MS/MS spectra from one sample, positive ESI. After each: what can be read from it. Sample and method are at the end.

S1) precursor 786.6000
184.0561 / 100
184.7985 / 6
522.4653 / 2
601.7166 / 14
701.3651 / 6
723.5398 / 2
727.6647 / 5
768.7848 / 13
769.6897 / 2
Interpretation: Ion formula probably C44H85NO8P+. RT = 2612 s

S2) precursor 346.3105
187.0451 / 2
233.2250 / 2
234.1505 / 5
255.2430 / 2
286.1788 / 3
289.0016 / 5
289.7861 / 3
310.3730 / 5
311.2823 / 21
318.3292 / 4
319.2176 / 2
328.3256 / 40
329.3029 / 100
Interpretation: Ion formula probably C23H40NO+. This scan alone may not settle the call. Much of the strong signal is not assigned to this ion. RT = 2746 s

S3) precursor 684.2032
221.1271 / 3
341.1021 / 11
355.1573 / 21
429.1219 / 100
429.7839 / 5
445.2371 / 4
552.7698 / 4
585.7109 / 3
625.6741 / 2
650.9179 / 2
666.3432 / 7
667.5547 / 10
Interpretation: Likely siloxane background ion. This scan alone may not settle the call. RT = 2574 s

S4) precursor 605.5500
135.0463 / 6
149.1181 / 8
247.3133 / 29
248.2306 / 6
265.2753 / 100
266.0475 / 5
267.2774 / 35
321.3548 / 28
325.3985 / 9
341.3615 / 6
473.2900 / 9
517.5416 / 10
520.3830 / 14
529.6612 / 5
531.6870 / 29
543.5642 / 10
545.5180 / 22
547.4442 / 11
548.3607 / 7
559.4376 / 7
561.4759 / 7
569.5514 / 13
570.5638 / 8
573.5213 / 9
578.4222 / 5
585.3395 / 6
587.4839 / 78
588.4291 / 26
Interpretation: Ion formula C39H73O4+; adduct and structure open. This scan alone may not settle the call. RT = 2629 s

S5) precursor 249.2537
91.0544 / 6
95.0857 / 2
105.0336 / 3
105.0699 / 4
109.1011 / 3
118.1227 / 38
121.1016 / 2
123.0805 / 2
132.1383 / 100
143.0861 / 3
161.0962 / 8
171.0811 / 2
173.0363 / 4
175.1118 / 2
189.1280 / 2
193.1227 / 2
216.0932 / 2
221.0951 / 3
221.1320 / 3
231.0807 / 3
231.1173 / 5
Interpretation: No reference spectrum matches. No confident formula. Fragments with one fitting formula: 132.1383 C7H18NO+, 118.1227 C6H16NO+. RT = 2549 s

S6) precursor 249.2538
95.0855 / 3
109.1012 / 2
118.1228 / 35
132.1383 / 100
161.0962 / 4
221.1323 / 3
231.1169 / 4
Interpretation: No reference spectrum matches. No confident formula. Fragments with one fitting formula: 132.1383 C7H18NO+, 118.1228 C6H16NO+. RT = 2746 s

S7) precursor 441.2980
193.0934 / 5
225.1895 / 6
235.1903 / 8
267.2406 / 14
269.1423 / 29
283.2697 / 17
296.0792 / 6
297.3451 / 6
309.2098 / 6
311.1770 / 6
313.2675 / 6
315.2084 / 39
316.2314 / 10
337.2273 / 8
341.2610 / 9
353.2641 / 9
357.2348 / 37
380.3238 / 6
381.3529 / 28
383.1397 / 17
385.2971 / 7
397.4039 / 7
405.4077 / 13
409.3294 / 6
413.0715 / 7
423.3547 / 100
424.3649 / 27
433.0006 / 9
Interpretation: Ion formula probably C26H42NaO4+. This scan alone may not settle the call. RT = 2714 s

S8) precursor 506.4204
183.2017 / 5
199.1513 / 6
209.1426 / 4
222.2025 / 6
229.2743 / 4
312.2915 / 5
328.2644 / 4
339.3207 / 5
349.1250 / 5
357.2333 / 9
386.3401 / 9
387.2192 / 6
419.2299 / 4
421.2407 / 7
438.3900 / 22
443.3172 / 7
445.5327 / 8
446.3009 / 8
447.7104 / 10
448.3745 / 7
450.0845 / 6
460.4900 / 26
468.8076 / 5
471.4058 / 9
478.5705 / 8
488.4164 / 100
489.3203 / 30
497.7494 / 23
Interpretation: Ion formula probably C31H56NO4+. RT = 2571 s

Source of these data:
Organism or sample type: Homo sapiens
Acquired on: LTQ Orbitrap Velos
Method: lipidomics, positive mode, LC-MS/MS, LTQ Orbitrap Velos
Extract: MPLEx chloroform/methanol, lipid phase
Material: primary human airway epithelial cells
Time: 12 h
Treatment: icMERS-CoV infection
Title: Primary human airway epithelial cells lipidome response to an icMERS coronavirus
